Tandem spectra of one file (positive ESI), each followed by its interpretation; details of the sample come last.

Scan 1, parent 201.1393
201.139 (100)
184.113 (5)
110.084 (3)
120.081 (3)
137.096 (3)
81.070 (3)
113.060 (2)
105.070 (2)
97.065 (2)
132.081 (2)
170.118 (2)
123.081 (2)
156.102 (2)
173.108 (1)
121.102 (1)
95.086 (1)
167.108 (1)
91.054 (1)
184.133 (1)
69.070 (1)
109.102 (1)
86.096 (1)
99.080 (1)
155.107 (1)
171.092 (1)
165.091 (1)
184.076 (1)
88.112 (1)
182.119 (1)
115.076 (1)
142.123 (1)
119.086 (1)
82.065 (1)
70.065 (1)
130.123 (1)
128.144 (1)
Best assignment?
Best ion formula, uncertain: C13H17N2+. Observed at 2.6 min.
Peaks: 69.070: C5H9+; 70.065: C4H8N+; 81.070: C6H9+; 82.065: C5H8N+; 86.096: C5H12N+; 91.054: C7H7+; 95.086: C7H11+; 105.070: C8H9+; 109.102: C8H13+; 119.086: C9H11+; 120.081: C8H10N+; 121.102: C9H13+; 132.081: C9H10N+; 171.092: C11H11N2+; 173.108: C11H13N2+; 184.113: C13H14N+; 201.139: precursor

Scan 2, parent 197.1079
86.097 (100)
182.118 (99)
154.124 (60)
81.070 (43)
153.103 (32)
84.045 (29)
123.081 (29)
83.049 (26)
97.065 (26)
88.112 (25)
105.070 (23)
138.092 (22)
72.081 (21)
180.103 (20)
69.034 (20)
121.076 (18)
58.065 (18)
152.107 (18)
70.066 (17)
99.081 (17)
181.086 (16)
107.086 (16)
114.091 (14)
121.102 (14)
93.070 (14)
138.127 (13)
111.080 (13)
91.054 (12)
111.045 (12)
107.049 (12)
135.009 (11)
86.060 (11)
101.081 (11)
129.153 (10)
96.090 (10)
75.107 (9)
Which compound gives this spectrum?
Best ion formula, uncertain: C13H13N2+. This ion alone may not settle the call. Much of the strong signal is not assigned to this ion. Observed at 2.6 min.

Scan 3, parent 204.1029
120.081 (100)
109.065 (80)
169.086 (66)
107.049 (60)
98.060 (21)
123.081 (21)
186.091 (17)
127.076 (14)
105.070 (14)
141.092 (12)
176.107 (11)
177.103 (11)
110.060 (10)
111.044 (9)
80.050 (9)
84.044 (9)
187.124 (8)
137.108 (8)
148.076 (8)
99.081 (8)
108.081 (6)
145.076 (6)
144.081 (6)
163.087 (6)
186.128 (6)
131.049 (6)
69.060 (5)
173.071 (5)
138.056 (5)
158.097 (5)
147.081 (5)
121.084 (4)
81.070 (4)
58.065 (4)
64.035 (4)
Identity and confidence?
Best ion formula, uncertain: C12H14NO2+. This scan alone may not settle the call. Observed at 2.7 min.
Peaks: 58.065: C3H8N+; 80.050: C5H6N+; 81.070: C6H9+; 84.044: C4H6NO+; 98.060: C5H8NO+; 99.081: C6H11O+; 105.070: C8H9+; 107.049: C7H7O+; 108.081: C7H10N+; 109.065: C7H9O+; 110.060: C6H8NO+; 111.044: C6H7O2+; 120.081: C8H10N+; 123.081: C8H11O+; 127.076: C7H11O2+; 131.049: C9H7O+; 138.056: C7H8NO2+; 144.081: C10H10N+; 147.081: C10H11O+; 148.076: C9H10NO+; 158.097: C11H12N+; 176.107: C11H14NO+; 186.091: C12H12NO+

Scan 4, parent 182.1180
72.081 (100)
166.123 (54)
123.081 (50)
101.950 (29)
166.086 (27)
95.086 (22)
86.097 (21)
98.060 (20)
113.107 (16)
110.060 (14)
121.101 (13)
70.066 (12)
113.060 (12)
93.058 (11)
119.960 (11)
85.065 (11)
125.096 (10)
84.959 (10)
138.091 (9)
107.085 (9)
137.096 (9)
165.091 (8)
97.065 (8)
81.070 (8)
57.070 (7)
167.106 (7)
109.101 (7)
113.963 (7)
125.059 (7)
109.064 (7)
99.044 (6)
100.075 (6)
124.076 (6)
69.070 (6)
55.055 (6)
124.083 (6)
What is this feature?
Ion C10H16NO2+, likely [M+H]+ of C10H15NO2; structure open. Observed at 2.7 min.
Peaks: 55.055: C4H7+; 57.070: C4H9+; 69.070: C5H9+; 70.066: C4H8N+; 72.081: C4H10N+; 81.070: C6H9+; 85.065: C5H9O+; 86.097: C5H12N+; 93.058: C6H7N+•; 95.086: C7H11+; 97.065: C6H9O+; 98.060: C5H8NO+; 99.044: C5H7O2+; 100.075: C5H10NO+; 107.085: C8H11+; 109.064: C7H9O+; 109.101: C8H13+; 110.060: C6H8NO+; 113.060: C6H9O2+; 121.101: C9H13+; 123.081: C8H11O+; 124.076: C7H10NO+; 125.059: C7H9O2+; 125.096: C8H13O+; 137.096: C9H13O+; 138.091: C8H12NO+; 165.091: C10H13O2+; 166.086: C9H12NO2+

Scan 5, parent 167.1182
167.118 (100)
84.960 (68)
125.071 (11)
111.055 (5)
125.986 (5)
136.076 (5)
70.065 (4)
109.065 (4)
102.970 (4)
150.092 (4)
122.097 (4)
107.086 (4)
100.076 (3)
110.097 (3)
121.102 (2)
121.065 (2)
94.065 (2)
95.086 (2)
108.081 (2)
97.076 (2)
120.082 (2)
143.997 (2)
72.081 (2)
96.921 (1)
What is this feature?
Composition C9H15N2O+; not identified further. Observed at 2.7 min.

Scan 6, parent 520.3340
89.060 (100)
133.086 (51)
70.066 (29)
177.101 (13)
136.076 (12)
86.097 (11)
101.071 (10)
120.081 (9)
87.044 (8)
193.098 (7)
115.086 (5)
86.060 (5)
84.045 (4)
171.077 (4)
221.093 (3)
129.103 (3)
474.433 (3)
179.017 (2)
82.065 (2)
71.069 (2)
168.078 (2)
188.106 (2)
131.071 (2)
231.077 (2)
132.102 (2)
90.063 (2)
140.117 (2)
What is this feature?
Best ion formula, uncertain: C22H50NO12+. Class: Organooxygen compounds. Observed at 2.7 min.
Peaks: 87.044: C4H7O2+; 89.060: C4H9O2+; 133.086: C6H13O3+

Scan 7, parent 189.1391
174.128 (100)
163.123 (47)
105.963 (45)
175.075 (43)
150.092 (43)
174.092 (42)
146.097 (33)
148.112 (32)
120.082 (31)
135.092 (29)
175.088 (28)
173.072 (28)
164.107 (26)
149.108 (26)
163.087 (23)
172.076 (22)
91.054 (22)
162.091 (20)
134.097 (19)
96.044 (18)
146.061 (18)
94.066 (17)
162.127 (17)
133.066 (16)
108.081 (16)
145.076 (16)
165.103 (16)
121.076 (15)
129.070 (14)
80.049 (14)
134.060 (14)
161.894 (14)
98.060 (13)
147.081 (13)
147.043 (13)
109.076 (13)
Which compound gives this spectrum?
Best ion formula, uncertain: C12H17N2+. Observed at 2.7 min.

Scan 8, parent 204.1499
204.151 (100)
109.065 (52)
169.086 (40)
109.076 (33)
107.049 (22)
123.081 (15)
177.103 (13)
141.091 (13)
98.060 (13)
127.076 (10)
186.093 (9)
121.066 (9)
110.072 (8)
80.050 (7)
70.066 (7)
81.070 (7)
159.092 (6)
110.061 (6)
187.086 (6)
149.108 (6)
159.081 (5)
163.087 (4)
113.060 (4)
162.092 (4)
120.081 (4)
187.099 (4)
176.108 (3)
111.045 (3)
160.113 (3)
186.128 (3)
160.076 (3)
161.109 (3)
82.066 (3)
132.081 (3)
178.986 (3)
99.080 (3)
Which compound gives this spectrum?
Losses from the precursor: C2H7N to 159.092. By mass alone: 160.113 C11H14N+, 159.092 C10H11N2+, 149.108 C9H13N2+, 132.081 C9H10N+, 120.081 C8H10N+, 110.072 C5H8N3+, 109.076 C6H9N2+, 82.066 C5H8N+, 81.070 C6H9+, 80.050 C5H6N+, 70.066 C4H8N+. Observed at 2.7 min.

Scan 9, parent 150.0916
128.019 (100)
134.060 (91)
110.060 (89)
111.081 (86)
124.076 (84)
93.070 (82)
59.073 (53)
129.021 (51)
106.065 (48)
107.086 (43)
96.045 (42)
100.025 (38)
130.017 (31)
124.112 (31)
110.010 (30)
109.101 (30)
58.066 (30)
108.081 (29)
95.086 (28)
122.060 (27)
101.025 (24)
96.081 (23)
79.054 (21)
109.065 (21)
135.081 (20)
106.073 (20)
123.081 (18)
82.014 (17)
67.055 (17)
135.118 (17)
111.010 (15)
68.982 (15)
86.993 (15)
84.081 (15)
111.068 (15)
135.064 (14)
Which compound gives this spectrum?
Composition C9H12NO+; not identified further. Observed at 2.7 min.
Peaks: 58.066: C3H8N+; 67.055: C5H7+; 79.054: C6H7+; 84.081: C5H10N+; 93.070: C7H9+; 95.086: C7H11+; 96.045: C5H6NO+; 96.081: C6H10N+; 106.065: C7H8N+; 107.086: C8H11+; 108.081: C7H10N+; 109.065: C7H9O+; 110.060: C6H8NO+; 111.081: C7H11O+; 122.060: C7H8NO+; 123.081: C8H11O+; 124.076: C7H10NO+; 134.060: C8H8NO+

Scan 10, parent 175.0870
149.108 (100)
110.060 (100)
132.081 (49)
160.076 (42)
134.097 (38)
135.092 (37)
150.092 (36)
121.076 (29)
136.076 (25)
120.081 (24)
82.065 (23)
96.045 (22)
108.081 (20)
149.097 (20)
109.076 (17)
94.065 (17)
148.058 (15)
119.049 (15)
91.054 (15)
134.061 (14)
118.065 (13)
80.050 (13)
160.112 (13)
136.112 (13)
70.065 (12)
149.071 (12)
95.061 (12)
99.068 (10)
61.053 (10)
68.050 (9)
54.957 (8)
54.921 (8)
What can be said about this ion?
Best ion formula, uncertain: C10H11N2O+. Observed at 2.7 min.
Peaks: 68.050: C4H6N+; 70.065: C4H8N+; 80.050: C5H6N+; 82.065: C5H8N+; 91.054: C7H7+; 94.065: C6H8N+; 95.061: C5H7N2+; 96.045: C5H6NO+; 108.081: C7H10N+; 109.076: C6H9N2+; 110.060: C6H8NO+; 118.065: C8H8N+; 119.049: C8H7O+; 120.081: C8H10N+; 121.076: C7H9N2+; 132.081: C9H10N+; 134.061: C8H8NO+; 136.076: C8H10NO+; 149.071: C8H9N2O+

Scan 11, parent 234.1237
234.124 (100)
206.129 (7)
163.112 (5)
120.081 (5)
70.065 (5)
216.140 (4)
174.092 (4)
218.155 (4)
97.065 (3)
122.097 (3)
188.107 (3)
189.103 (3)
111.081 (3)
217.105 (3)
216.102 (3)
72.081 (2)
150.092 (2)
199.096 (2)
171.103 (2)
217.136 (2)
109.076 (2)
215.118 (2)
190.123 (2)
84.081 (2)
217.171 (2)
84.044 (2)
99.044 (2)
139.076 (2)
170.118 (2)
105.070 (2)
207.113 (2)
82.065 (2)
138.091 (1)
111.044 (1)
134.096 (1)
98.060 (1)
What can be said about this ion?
Best ion formula, uncertain: C12H16N3O2+. This scan alone may not settle the call. Observed at 2.8 min.
Peaks: 70.065: C4H8N+; 72.081: C4H10N+; 82.065: C5H8N+; 84.044: C4H6NO+; 84.081: C5H10N+; 97.065: C6H9O+; 98.060: C5H8NO+; 99.044: C5H7O2+; 105.070: C8H9+; 109.076: C6H9N2+; 111.044: C6H7O2+; 111.081: C7H11O+; 120.081: C8H10N+; 122.097: C8H12N+; 134.096: C9H12N+; 138.091: C8H12NO+; 139.076: C8H11O2+; 150.092: C9H12NO+; 163.112: C11H15O+; 174.092: C11H12NO+; 189.103: C11H13N2O+; 206.129: C11H16N3O+; 207.113: C11H15N2O2+; 234.124: precursor

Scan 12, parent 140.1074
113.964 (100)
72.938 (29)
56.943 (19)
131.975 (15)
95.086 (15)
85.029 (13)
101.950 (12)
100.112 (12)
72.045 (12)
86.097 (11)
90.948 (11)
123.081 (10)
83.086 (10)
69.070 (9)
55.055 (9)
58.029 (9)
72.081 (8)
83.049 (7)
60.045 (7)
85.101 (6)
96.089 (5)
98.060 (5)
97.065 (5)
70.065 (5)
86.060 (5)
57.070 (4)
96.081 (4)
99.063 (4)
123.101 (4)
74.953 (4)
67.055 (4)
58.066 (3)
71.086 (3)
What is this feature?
Best ion formula, uncertain: C8H14NO+. Much of the strong signal is not assigned to this ion. Observed at 2.8 min.

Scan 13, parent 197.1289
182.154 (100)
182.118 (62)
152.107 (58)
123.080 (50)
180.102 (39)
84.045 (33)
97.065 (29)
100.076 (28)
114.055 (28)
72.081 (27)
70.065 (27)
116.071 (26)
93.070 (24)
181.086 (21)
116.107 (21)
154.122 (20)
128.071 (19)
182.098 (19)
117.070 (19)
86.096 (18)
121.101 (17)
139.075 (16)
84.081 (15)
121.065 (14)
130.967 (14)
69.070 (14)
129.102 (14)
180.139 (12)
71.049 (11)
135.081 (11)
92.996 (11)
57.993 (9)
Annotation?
Best ion formula, uncertain: C10H17N2O2+. Observed at 2.8 min.
Peaks: 57.993: CNO2+; 69.070: C5H9+; 70.065: C4H8N+; 71.049: C4H7O+; 72.081: C4H10N+; 84.045: C4H6NO+; 84.081: C5H10N+; 86.096: C5H12N+; 93.070: C7H9+; 97.065: C6H9O+; 100.076: C5H10NO+; 114.055: C5H8NO2+; 116.071: C5H10NO2+; 116.107: C6H14NO+; 117.070: C9H9+; 121.065: C8H9O+; 121.101: C9H13+; 123.080: C8H11O+; 128.071: C6H10NO2+; 129.102: C6H13N2O+; 135.081: C9H11O+; 139.075: C8H11O2+; 152.107: C9H14NO+; 154.122: C9H16NO+; 180.102: C10H14NO2+

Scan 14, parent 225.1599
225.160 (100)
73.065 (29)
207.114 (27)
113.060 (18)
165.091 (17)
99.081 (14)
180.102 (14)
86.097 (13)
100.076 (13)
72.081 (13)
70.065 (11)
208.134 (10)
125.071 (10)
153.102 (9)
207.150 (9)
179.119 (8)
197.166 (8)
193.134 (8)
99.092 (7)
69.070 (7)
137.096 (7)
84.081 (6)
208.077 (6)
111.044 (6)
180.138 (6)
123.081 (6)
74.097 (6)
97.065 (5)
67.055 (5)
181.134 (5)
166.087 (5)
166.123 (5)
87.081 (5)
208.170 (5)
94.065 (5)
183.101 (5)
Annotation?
Ion C12H21N2O2+, likely [M+H]+ of C12H20N2O2; structure open. Observed at 2.8 min.
Peaks: 67.055: C5H7+; 69.070: C5H9+; 70.065: C4H8N+; 72.081: C4H10N+; 73.065: C4H9O+; 74.097: C4H12N+; 84.081: C5H10N+; 86.097: C5H12N+; 87.081: C5H11O+; 94.065: C6H8N+; 97.065: C6H9O+; 99.081: C6H11O+; 99.092: C5H11N2+; 100.076: C5H10NO+; 111.044: C6H7O2+; 113.060: C6H9O2+; 123.081: C8H11O+; 125.071: C6H9N2O+; 137.096: C9H13O+; 153.102: C8H13N2O+; 165.091: C10H13O2+; 166.087: C9H12NO2+; 166.123: C10H16NO+; 179.119: C10H15N2O+; 180.102: C10H14NO2+; 180.138: C11H18NO+; 181.134: C10H17N2O+; 193.134: C11H17N2O+; 197.166: C11H21N2O+; 207.150: C12H19N2O+; 208.134: C12H18NO2+; 225.160: precursor

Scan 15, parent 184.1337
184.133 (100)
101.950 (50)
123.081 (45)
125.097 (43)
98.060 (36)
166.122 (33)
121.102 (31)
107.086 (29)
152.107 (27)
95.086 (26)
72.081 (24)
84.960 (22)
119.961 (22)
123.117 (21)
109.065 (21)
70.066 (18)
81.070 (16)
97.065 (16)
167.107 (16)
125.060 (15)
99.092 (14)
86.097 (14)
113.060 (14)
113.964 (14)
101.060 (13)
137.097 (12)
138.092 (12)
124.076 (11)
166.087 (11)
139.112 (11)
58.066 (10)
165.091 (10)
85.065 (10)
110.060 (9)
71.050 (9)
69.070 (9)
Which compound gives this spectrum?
Composition C10H18NO2+; not identified further. Observed at 2.8 min.
Peaks: 58.066: C3H8N+; 69.070: C5H9+; 70.066: C4H8N+; 71.050: C4H7O+; 72.081: C4H10N+; 81.070: C6H9+; 85.065: C5H9O+; 86.097: C5H12N+; 95.086: C7H11+; 97.065: C6H9O+; 98.060: C5H8NO+; 101.060: C5H9O2+; 107.086: C8H11+; 109.065: C7H9O+; 110.060: C6H8NO+; 113.060: C6H9O2+; 121.102: C9H13+; 123.081: C8H11O+; 123.117: C9H15+; 124.076: C7H10NO+; 125.060: C7H9O2+; 125.097: C8H13O+; 137.097: C9H13O+; 138.092: C8H12NO+; 139.112: C9H15O+; 152.107: C9H14NO+; 166.122: C10H16NO+; 167.107: C10H15O2+; 184.133: precursor

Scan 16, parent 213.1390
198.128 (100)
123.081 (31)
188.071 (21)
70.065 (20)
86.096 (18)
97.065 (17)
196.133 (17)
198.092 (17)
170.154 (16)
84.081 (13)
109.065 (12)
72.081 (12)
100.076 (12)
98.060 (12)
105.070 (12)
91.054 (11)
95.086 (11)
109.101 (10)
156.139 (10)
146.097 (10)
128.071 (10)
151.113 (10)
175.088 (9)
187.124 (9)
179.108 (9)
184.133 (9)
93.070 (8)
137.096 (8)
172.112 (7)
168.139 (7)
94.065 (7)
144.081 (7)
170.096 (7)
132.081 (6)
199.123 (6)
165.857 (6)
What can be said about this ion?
Composition C14H17N2+; not identified further. This scan alone may not settle the call. Observed at 2.8 min.

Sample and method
Sample origin: Homo sapiens
Acquired on: Q Exactive
Preparation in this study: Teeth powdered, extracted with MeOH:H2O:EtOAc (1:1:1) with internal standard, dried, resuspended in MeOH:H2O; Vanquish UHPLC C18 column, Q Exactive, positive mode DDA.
This injection: method: C18 LC-MS/MS positive mode DDA, Q Exactive; material: tooth crown (enamel and dentin); treatment: hydrogen peroxide bleaching
Study: phase 3 300 human teeth samples
